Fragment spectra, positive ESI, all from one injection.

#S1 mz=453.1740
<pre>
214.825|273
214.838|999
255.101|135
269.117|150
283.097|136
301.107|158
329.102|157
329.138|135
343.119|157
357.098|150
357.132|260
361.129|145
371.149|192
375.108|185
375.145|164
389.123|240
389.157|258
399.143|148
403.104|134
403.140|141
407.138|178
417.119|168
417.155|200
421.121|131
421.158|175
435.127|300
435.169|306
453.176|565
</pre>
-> The ion is C22H29O10+. A better scan would help confirm this. Observed at 4.6 min.

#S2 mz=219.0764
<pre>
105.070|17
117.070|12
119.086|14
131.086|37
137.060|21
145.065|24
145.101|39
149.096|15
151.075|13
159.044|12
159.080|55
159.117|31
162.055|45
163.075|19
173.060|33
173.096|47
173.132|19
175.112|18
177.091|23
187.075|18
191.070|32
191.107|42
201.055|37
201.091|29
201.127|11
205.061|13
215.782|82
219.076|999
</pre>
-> Tentative composition C11H11N2O3+. Observed at 4.6 min.

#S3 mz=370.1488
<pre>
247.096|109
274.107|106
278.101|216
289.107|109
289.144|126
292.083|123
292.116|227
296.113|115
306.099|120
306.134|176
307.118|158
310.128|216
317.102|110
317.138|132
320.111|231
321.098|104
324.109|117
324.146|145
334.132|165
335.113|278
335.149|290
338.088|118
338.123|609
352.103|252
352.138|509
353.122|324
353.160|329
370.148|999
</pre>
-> Tentative composition C17H24NO8+. Observed at 4.6 min.

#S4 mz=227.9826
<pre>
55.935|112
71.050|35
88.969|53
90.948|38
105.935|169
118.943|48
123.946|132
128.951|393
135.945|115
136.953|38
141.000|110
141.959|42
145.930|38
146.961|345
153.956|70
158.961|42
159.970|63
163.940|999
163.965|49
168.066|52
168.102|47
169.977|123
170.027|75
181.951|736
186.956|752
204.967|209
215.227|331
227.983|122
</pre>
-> Likely inorganic or metal-containing ion. (p = 0.80). Observed at 4.7 min.

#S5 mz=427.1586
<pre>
189.091|136 = C12H13O2+
215.135|999
217.086|132 = C13H13O3+
227.107|142 = C15H15O2+
243.102|149 = C15H15O3+
247.097|144 = C14H15O4+
257.081|135
257.117|145 = C16H17O3+
259.097|137 = C15H15O4+
271.097|180
285.112|140 = C17H17O4+
289.107|160 = C16H17O5+
303.123|204 = C17H19O5+
313.107|154 = C18H17O5+
317.101|184
331.117|267
345.097|136 = C18H17O7+
345.133|238 = C19H21O6+
349.092|130 = C17H17O8+
349.126|230
359.112|170
363.107|239
363.143|337
391.103|151
391.135|211
409.116|195
409.151|269 = C20H25O9+
427.156|164 = C20H27O10+ (precursor)
</pre>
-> Likely formula C20H26O10 ([M+H]+, ion C20H27O10+). A better scan would help confirm this. (p = 0.89). Observed at 4.7 min.

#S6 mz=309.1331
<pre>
131.086|223 = C10H11+
147.080|226 = C10H11O+
173.096|259 = C12H13O+
175.075|358 = C11H11O2+
175.112|235 = C12H15O+
189.091|473 = C12H13O2+
203.071|307 = C12H11O3+
203.107|534 = C13H15O2+
217.086|349 = C13H13O3+
217.123|313 = C14H17O2+
220.942|270
221.081|370 = C12H13O4+
221.117|228 = C13H17O3+
231.065|292 = C13H11O4+
231.101|538 = C14H15O3+
235.097|260 = C13H15O4+
245.117|514 = C15H17O3+
249.075|300 = C13H13O5+
249.112|419 = C14H17O4+
263.092|357 = C14H15O5+
263.128|540 = C15H19O4+
273.112|289 = C16H17O4+
277.069|270
277.120|458
291.084|275
291.121|762
291.159|234
309.132|999 = C16H21O6+ (precursor)
</pre>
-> Likely formula C16H20O6 ([M+H]+, ion C16H21O6+). (p = 0.79). Observed at 4.7 min.

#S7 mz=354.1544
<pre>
88.040|217
189.091|271 = C12H13O2+
203.071|207 = C12H11O3+
203.106|274 = C13H15O2+
216.144|660
217.086|366 = C13H13O3+
217.122|193 = C14H17O2+
231.102|426 = C14H15O3+
235.096|216 = C13H15O4+
245.081|297 = C14H13O4+
245.117|254 = C15H17O3+
249.112|280 = C14H17O4+
259.096|332
263.091|230 = C14H15O5+
263.127|270 = C15H19O4+
273.112|196 = C16H17O4+
277.107|522 = C15H17O5+
291.085|203
291.122|466
295.117|212
305.100|275
309.095|203
309.133|330
309.189|999
319.118|395 = C17H19O6+
319.153|207
323.109|226
337.126|629
</pre>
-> The ion is C17H24NO7+. (p = 0.97). Observed at 4.7 min.

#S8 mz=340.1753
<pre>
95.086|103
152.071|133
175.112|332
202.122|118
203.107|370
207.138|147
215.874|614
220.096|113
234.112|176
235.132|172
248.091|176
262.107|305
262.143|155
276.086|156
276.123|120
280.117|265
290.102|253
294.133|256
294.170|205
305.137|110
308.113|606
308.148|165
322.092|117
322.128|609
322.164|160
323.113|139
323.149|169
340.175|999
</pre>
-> The ion is C17H26NO6+. A better scan would help confirm this. Observed at 4.7 min.

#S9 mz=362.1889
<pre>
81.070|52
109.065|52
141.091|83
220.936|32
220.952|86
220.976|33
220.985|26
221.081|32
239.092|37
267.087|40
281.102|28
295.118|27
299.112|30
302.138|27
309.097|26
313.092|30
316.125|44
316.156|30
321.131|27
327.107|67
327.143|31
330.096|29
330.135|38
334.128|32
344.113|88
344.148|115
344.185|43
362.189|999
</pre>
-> Low-mass fragments fit 141.091 C8H13O2+, 109.065 C7H9O+, 81.070 C6H9+. No confident formula. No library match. Observed at 4.7 min.

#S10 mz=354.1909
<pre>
88.040|162 = C3H6NO2+
94.066|57 = C6H8N+
95.086|152 = C7H11+
155.107|50 = C9H15O2+
180.102|37 = C10H14NO2+
182.082|56 = C9H12NO3+
205.122|29 = C13H17O2+
215.006|35
215.019|145
216.138|47 = C14H18NO+
226.107|31 = C11H16NO4+
234.111|32
248.165|48 = C15H22NO2+
262.143|36
276.122|38
294.097|29
294.133|50
294.170|73
304.117|36
308.150|35 = C16H22NO5+
308.186|604 = C17H26NO4+
322.093|41
322.129|100
322.164|52
336.107|57
336.144|83
337.127|41
354.191|999 = C18H28NO6+ (precursor)
</pre>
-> Likely formula C18H27NO6 ([M+H]+, ion C18H28NO6+). (p = 0.87). Observed at 4.7 min.

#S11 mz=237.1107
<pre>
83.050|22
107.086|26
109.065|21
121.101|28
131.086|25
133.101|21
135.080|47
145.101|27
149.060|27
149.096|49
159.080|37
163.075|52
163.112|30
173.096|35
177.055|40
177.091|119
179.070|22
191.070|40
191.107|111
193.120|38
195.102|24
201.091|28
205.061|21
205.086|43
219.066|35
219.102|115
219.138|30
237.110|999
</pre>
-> Precursor loses H2O to 219.102, CH4O to 205.086, CH2O2 to 191.107, C2H4O2 to 177.091. Low-mass fragments fit 173.096 C12H13O+, 163.112 C11H15O+, 159.080 C11H11O+, 149.096 C10H13O+, 145.101 C11H13+, 135.080 C9H11O+, 133.101 C10H13+, 131.086 C10H11+, 121.101 C9H13+, 109.065 C7H9O+, 107.086 C8H11+, 83.050 C5H7O+. No confident formula. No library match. Observed at 4.7 min.

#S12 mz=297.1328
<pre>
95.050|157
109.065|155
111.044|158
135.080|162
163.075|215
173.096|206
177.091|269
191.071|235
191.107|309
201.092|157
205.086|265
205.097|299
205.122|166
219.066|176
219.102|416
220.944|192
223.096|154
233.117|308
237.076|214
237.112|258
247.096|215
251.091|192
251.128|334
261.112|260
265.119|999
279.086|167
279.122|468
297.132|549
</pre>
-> Precursor loses H2O to 279.122, 2 H2O to 261.112, CH2O2 to 251.128, CH2O2 + H2O to 233.117. Low-mass fragments fit 135.080 C9H11O+, 111.044 C6H7O2+, 109.065 C7H9O+, 95.050 C6H7O+. No confident formula. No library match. Observed at 4.7 min.

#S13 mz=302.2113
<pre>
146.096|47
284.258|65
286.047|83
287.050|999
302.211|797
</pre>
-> Tentative composition C19H28NO2+. Another ion of the same compound would help confirm this. Observed at 4.8 min.

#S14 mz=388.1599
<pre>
109.065|88 = C7H9O+
161.096|84 = C11H13O+
189.091|94 = C12H13O2+
219.101|89 = C13H15O3+
220.931|86
220.945|234
220.968|85
220.977|86
221.117|142 = C13H17O3+
233.081|125
247.097|221 = C14H15O4+
251.091|84 = C13H15O5+
261.077|92 = C14H13O5+
265.107|190 = C14H17O5+
275.092|172 = C15H15O5+
293.102|244 = C15H17O6+
307.118|388 = C16H19O6+
311.112|132
321.097|299 = C16H17O7+
325.128|220 = C16H21O7+
335.112|182
339.107|104 = C16H19O8+
347.112|120
353.123|999 = C17H21O8+
353.160|173
356.072|90
371.134|303 = C17H23O9+
371.170|98
</pre>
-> Tentative composition C17H26NO9+. A better scan would help confirm this. (p = 0.85). Observed at 4.8 min.

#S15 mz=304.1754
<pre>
81.071|136 = C6H9+
109.065|173 = C7H9O+
141.091|133 = C8H13O2+
167.070|316 = C9H11O3+
173.096|154 = C12H13O+
181.086|128
182.118|697 = C10H16NO2+
191.107|140 = C12H15O2+
195.102|204 = C11H15O3+
209.081|155 = C11H13O4+
209.117|152 = C12H17O3+
217.154|204
217.167|999
219.102|127 = C13H15O3+
227.091|248 = C11H15O5+
237.112|355 = C13H17O4+
241.107|184 = C12H17O5+
244.096|198
251.128|252 = C14H19O4+
269.102|169
269.138|340 = C14H21O5+
272.091|146
272.128|194
286.108|292
286.144|223
286.274|414
287.112|166
287.148|336
</pre>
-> Tentative composition C14H26NO6+. (p = 0.87). Observed at 4.9 min.

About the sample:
Source given for the study: environmental samples
Run details: extract: PPL solid-phase extraction; method: laboratory 8; material: marine dissolved organic matter, PPL extract
Study: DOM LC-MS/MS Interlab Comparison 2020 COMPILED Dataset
